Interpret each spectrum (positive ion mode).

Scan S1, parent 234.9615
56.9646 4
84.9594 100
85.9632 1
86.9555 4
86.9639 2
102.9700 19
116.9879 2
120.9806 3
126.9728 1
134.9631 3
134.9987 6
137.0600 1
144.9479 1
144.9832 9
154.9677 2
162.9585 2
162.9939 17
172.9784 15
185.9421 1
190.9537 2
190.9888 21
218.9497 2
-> Likely inorganic or metal-containing ion. Confidence 0.80. Retention 0.7 min.

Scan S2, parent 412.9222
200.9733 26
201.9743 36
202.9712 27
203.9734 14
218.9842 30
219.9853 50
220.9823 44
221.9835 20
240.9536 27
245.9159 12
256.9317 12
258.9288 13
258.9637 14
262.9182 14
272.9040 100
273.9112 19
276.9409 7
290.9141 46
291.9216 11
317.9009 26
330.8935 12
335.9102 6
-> Likely inorganic or metal-containing ion. Confidence 0.65. Retention 0.7 min.

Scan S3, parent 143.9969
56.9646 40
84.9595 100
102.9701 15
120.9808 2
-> Likely inorganic or metal-containing ion. Confidence 0.80. Retention 0.7 min.

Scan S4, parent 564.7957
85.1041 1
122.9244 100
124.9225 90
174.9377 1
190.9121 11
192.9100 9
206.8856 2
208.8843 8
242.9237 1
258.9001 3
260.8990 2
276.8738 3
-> Likely inorganic or metal-containing ion. Confidence 0.65. Retention 0.7 min.

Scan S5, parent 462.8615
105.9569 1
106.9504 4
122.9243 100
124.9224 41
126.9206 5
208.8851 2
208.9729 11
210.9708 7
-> Likely inorganic or metal-containing ion. Confidence 0.65. Retention 0.8 min.

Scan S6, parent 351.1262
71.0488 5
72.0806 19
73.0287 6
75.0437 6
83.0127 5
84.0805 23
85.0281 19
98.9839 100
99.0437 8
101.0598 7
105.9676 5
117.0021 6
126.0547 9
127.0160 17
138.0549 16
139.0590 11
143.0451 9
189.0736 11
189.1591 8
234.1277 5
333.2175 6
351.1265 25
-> Precursor loses C6H10O5 to 189.0736. Low-mass fragments fit 143.0451 C5H7N2O3+, 138.0549 C7H8NO2+, 126.0547 C6H8NO2+, 101.0598 C5H9O2+, 99.0437 C5H7O2+, 85.0281 C4H5O2+, 84.0805 C5H10N+, 83.0127 C4H3O2+, 75.0437 C3H7O2+, 73.0287 C3H5O2+, 72.0806 C4H10N+, 71.0488 C4H7O+. Often a marker: 84.0805 (lysine or pipecolate immonium); isomers are possible. No confident formula. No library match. Retention 0.9 min.

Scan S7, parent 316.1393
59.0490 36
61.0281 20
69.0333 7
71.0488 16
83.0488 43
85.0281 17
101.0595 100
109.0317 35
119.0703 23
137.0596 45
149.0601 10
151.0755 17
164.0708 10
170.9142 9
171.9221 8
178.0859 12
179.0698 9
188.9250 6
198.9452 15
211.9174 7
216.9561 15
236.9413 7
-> Tentative composition C14H22NO7+. Confidence 0.70. Retention 0.9 min.
Peaks:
  59.0490 C3H7O+
  61.0281 C2H5O2+
  69.0333 C4H5O+
  71.0488 C4H7O+
  83.0488 C5H7O+
  85.0281 C4H5O2+
  101.0595 C5H9O2+
  119.0703 C5H11O3+
  137.0596 C8H9O2+
  149.0601 C9H9O2+
  151.0755 C9H11O2+
  164.0708 C9H10NO2+
  178.0859 C10H12NO2+
  179.0698 C10H11O3+

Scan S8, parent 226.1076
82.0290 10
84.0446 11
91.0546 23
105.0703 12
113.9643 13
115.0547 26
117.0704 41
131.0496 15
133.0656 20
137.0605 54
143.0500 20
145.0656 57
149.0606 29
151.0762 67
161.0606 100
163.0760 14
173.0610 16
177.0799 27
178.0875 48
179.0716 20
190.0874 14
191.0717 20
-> Tentative composition C11H16NO4+. This spectrum alone may not be enough to confirm it. Retention 0.9 min.

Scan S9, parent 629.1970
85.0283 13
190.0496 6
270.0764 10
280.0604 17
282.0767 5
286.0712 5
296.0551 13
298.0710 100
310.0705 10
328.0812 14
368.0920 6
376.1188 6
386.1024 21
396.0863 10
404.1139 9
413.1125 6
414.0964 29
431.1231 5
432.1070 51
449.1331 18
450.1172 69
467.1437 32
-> Precursor loses C6H10O5 to 467.1437, C6H12O6 to 449.1331. Low-mass fragments fit 85.0283 C4H5O2+. No confident formula. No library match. Retention 1.0 min.

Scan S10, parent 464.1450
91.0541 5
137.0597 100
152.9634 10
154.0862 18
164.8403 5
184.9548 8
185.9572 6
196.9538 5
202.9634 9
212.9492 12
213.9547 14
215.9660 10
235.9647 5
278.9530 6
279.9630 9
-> Low-mass fragments fit 154.0862 C8H12NO2+, 137.0597 C8H9O2+, 91.0541 C7H7+. No confident formula. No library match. Retention 1.0 min.

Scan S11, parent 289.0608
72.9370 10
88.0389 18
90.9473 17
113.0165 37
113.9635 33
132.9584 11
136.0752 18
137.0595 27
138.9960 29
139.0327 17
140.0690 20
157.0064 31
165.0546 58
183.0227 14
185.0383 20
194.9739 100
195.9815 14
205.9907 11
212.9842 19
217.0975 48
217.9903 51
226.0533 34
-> Low-mass fragments fit 136.0752 C8H10NO+, 88.0389 C3H6NO2+. Often a marker: 136.0752 (tyrosine immonium); isomers are possible. No confident formula. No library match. Retention 1.0 min.

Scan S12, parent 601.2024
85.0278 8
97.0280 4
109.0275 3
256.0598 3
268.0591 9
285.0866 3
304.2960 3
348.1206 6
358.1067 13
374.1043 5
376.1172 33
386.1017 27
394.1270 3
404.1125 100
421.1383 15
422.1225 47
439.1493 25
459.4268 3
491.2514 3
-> Precursor loses C6H10O5 to 439.1493, C6H12O6 to 421.1383. Low-mass fragments fit 85.0278 C4H5O2+. No confident formula. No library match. Retention 1.2 min.

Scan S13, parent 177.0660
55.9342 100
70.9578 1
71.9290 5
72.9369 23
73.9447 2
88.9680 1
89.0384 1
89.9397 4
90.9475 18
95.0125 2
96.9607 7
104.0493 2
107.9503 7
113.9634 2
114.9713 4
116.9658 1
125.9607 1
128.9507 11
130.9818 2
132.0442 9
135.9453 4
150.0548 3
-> Tentative composition C9H9N2O2+. Another ion of the same compound would help confirm this. Some main peaks are unassigned, so the spectrum may be mixed. Retention 1.2 min.

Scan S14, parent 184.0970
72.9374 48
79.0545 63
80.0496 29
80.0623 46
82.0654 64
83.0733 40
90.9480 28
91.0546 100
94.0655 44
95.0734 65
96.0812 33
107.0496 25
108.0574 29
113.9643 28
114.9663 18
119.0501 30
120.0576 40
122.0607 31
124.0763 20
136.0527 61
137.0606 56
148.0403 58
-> C9H14NO3+; most likely C9H13NO3 as [M+H]+. No structure assigned. Confidence 0.76. Retention 1.3 min.
Peaks:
  79.0545 C6H7+
  80.0496 C5H6N+
  82.0654 C5H8N+
  91.0546 C7H7+
  94.0655 C6H8N+
  96.0812 C6H10N+
  107.0496 C7H7O+
  108.0574 C7H8O+•
  120.0576 C8H8O+•
  122.0607 C7H8NO+
  124.0763 C7H10NO+

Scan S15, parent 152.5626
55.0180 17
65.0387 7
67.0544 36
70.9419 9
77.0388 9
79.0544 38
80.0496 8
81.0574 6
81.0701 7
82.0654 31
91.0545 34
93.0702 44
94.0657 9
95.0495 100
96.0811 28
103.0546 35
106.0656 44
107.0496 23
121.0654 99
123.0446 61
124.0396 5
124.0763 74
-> No confident formula. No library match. Retention 1.3 min.

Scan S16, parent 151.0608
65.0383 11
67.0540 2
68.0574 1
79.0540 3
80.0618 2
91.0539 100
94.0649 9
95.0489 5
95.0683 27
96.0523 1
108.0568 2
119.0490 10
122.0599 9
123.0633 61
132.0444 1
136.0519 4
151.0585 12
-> Low-mass fragments fit 122.0599 C7H8NO+, 95.0489 C6H7O+, 94.0649 C6H8N+, 91.0539 C7H7+. Often a marker: 91.0539 (benzyl or tropylium); isomers are possible. No confident formula. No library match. Retention 1.4 min.

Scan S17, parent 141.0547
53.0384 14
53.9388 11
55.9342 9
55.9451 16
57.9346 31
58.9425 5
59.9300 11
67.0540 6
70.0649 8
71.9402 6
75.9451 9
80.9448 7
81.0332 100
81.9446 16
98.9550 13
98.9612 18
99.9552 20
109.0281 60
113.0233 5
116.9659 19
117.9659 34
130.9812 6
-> The ion is C7H9O3+. Some main peaks are unassigned, so the spectrum may be mixed. Retention 1.6 min.

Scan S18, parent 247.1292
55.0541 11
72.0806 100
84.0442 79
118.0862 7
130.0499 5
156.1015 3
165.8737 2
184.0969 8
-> [M+H]+ of C10H18N2O5, probably gamma-glutamylvaline, CC(C)C(NC(=O)CCC(N)C(=O)O)C(=O)O. Confidence 0.70. Retention 1.8 min.
Possible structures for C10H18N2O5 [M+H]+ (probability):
  gamma-glutamylvaline, CC(C)C(NC(=O)CCC(N)C(=O)O)C(=O)O 0.70
  2-amino-5-[[(1S)-1-carboxybutyl]amino]-5-oxopentanoic acid, CCCC(NC(=O)CCC(N)C(=O)O)C(=O)O 0.04
  something else 0.26
Peaks:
  55.0541 C4H7+
  72.0806 C4H10N+ valine immonium
  84.0442 C4H6NO+
  118.0862 C5H12NO2+
  130.0499 C5H8NO3+
  184.0969 C9H14NO3+

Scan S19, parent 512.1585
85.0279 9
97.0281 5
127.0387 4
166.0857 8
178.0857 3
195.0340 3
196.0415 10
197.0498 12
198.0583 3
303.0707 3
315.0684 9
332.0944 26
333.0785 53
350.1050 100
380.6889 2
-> Precursor loses C6H10O5 to 350.1050, C6H12O6 to 332.0944. Low-mass fragments fit 85.0279 C4H5O2+. Tentative formulas, best first: C23H30NO10S+ (score 0.37, explains 91%). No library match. Retention 1.9 min.

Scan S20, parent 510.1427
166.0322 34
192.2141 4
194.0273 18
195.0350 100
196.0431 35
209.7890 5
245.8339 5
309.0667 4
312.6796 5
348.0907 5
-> Tentative formulas, best first: C23H28NO10S+ (score 0.80, explains 78%). Under C23H28NO10S+: assigned ions: 196.0431 C9H10NO2S+, 194.0273 C9H8NO2S+, 166.0322 C8H8NOS+. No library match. Retention 1.9 min.

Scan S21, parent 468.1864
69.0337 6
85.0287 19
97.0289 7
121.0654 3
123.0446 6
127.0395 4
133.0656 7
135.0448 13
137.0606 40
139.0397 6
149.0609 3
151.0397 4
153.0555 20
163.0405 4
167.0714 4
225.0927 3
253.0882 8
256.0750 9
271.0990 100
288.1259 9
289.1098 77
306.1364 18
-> Tentative composition C22H30NO10+. Confidence 0.60. Retention 2.0 min.
Peaks:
  69.0337 C4H5O+
  85.0287 C4H5O2+
  97.0289 C5H5O2+
  123.0446 C7H7O2+
  127.0395 C6H7O3+
  256.0750 C18H10NO+
  271.0990 C19H13NO+•
  289.1098 C19H15NO2+•

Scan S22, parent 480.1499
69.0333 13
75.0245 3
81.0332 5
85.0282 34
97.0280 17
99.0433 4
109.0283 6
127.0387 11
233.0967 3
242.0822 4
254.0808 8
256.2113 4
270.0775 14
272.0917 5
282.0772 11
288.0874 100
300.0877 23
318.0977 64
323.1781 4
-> C22H26NO11+; most likely C22H25NO11 as [M+H]+. No structure assigned. Retention 2.1 min.

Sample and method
Organism or sample type: Piper
Acquired on: Orbitrap ID-X
Preparation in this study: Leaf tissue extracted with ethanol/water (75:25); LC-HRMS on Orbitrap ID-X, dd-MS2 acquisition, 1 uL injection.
Method: LC-HRMS Orbitrap ID-X, dd-MS2, 1 uL injection
Material: leaf
Extract: ethanol/water 75:25
Title: Piper Plants LC-HRMS Screening
Keywords: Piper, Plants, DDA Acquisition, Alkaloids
